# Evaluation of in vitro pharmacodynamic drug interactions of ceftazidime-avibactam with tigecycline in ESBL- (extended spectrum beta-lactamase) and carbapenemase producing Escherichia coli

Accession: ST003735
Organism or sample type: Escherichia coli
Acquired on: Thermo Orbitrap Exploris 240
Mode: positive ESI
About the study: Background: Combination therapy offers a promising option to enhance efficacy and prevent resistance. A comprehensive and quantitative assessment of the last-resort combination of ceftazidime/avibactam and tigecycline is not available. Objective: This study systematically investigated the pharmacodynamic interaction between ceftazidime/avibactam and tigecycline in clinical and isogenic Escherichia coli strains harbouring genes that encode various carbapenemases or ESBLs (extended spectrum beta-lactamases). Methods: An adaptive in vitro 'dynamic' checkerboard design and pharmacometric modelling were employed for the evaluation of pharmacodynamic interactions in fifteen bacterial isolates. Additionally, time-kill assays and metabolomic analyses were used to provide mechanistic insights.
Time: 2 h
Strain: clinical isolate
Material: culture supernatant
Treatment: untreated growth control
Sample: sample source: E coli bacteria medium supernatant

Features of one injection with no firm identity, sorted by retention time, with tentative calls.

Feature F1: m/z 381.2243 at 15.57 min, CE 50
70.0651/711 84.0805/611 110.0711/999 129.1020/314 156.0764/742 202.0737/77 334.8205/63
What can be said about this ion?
Tentatively NCCCCC(NC(=O)C1CCCN1)C(=O)NC(Cc1cnc[nH]1)C(=O)O or a related isomer (C17H28N6O4, [M+H]+). (p = 0.67).
Candidates for C17H28N6O4 [M+H]+, with the chance of each: NCCCCC(NC(=O)C1CCCN1)C(=O)NC(Cc1cnc[nH]1)C(=O)O (67%) | none of these (33%)
Peak formulas, by exact mass: 70.0651 C4H8N+ | 84.0805 C5H10N+ | 110.0711 C5H8N3+ | 129.1020 C6H13N2O+ | 156.0764 C6H10N3O2+

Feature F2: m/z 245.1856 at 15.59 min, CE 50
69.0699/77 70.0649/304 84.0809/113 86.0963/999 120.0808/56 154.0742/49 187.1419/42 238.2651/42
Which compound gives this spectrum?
Tentatively H-Leu-Ile-OH, CCC(C)C(NC(=O)C(N)CC(C)C)C(=O)O or a related isomer (C12H24N2O3, [M+H]+). (p = 0.57).
Peak formulas, by exact mass: 69.0699 C5H9+ | 70.0649 C4H8N+ | 84.0809 C5H10N+ | 86.0963 C5H12N+ | 120.0808 C8H10N+

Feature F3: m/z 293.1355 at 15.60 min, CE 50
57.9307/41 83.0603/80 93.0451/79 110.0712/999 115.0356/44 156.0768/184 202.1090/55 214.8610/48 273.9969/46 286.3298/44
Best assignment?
Likely His-his, NC(Cc1c[nH]cn1)C(=O)NC(Cc1c[nH]cn1)C(=O)O or a close isomer (C12H16N6O3, [M+H]+). (p = 0.76).
Candidates for C12H16N6O3 [M+H]+, with the chance of each: His-his, NC(Cc1c[nH]cn1)C(=O)NC(Cc1c[nH]cn1)C(=O)O (76%) | none of these (24%)
Peak formulas, by exact mass: 83.0603 C4H7N2+ | 93.0451 C5H5N2+ | 110.0712 C5H8N3+ | 156.0768 C6H10N3O2+ | 202.1090 C10H12N5+ (loss of C2H5NO3)

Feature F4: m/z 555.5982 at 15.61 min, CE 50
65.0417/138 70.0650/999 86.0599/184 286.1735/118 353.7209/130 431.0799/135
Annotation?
Small ions: 86.0599 C4H8NO+, 70.0650 C4H8N+. Possible markers: 70.0650 (proline immonium). No formula scored well. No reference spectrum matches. The spectrum may be mixed.

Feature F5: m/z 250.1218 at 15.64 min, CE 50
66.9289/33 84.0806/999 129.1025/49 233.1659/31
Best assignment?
Tentative composition C9H20N3O3S+. (p = 0.71).
Candidates for C9H19N3O3S [M+H]+, with the chance of each: lysylcysteine, NCCCCC(N)C(=O)NC(CS)C(=O)O (28%) | cysteinyl-lysine, NCCCCC(NC(=O)C(N)CS)C(=O)O (3%) | none of these (69%)
Peak formulas, by exact mass: 84.0806 C5H10N+ | 129.1025 C6H13N2O+

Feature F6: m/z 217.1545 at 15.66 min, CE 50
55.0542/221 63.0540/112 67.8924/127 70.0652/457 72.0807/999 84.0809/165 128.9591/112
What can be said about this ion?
Ion C10H21N2O3+, likely [M+H]+ of C10H20N2O3; structure open. (p = 0.86).
Candidates for C10H20N2O3 [M+H]+, with the chance of each: Valylvaline, CC(C)C(N)C(=O)NC(C(=O)O)C(C)C (12%) | none of these (88%)
Peak formulas, by exact mass: 55.0542 C4H7+ | 70.0652 C4H8N+ | 72.0807 C4H10N+ | 84.0809 C5H10N+

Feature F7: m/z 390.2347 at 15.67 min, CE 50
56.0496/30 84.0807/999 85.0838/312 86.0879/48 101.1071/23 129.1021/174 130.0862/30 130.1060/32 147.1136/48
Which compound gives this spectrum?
Tentatively aspartyllysyllysine, NCCCCC(NC(=O)C(CCCCN)NC(=O)C(N)CC(=O)O)C(=O)O or a related isomer (C16H31N5O6, [M+H]+). (p = 0.51) The spectrum may be mixed.
Peak formulas, by exact mass: 84.0807 C5H10N+ | 129.1021 C6H13N2O+ | 147.1136 C6H15N2O2+

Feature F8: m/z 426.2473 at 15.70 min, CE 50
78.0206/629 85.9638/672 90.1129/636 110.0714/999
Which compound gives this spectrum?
Tentatively Lys-Lys-Leu, CC(C)CC(NC(=O)C(CCCCN)NC(=O)C(N)CCCCN)C(=O)O or a related isomer (C18H37N5O4, [M+K]+). This ion alone may not settle the call. (p = 0.52).
Peak formulas, by exact mass: 78.0206 C4H2N2+• | 110.0714 C5H8N3+

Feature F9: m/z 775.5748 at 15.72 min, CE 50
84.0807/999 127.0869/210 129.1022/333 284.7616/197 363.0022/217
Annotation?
Small ions: 129.1022 C6H13N2O+, 127.0869 C6H11N2O+, 84.0807 C5H10N+. Possible markers: 84.0807 (lysine or pipecolate immonium). No formula scored well. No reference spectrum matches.

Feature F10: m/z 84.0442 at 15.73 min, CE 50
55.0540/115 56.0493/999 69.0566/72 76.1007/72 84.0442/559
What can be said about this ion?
Ion C4H6NO+, likely [M+H]+ of C4H5NO; structure open. (p = 0.80) The spectrum may be mixed.
Peak formulas, by exact mass: 56.0493 C3H6N+ (loss of CO) | 84.0442 precursor

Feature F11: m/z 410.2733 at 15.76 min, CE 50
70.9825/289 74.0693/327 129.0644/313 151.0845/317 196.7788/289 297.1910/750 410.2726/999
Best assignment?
Ion C18H37N5NaO4+, likely [M+Na]+ of C18H37N5O4; structure open. This scan alone may not settle the call. (p = 0.91).
Peak formulas, by exact mass: 151.0845 C6H12N2NaO+ | 410.2726 precursor

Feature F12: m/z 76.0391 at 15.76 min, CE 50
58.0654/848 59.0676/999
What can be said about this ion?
Tentative composition C2H6NO2+. Some main peaks are unassigned, so the spectrum may be mixed.

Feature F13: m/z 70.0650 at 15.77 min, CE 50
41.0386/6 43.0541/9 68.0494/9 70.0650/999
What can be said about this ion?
Composition C4H8N+; not identified further. May be an in-source fragment. (p = 0.99).
Peak formulas, by exact mass: 41.0386 C3H5+ (loss of CH3N) | 43.0541 C3H7+ (loss of HCN) | 70.0650 precursor

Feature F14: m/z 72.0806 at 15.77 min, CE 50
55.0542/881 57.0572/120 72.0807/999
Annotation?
Composition C4H10N+; not identified further. (p = 1.00).
Peak formulas, by exact mass: 55.0542 C4H7+ (loss of NH3) | 72.0807 precursor

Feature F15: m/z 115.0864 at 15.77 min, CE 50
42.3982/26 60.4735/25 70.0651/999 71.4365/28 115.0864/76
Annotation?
Composition C5H11N2O+; not identified further. This scan alone may not settle the call. (p = 0.98).
Candidates, with the chance of each: Ornithine, NCCCC(N)C(=O)O as [M+H-H2O]+ (30%) | prolinamide, NC(=O)C1CCCN1 as [M+H]+ (8%) | 3-aminopiperidin-2-one, NC1CCCNC1=O as [M+H]+ (4%) | none of these (58%)
Peak formulas, by exact mass: 70.0651 C4H8N+ (loss of CH3NO) | 115.0864 precursor
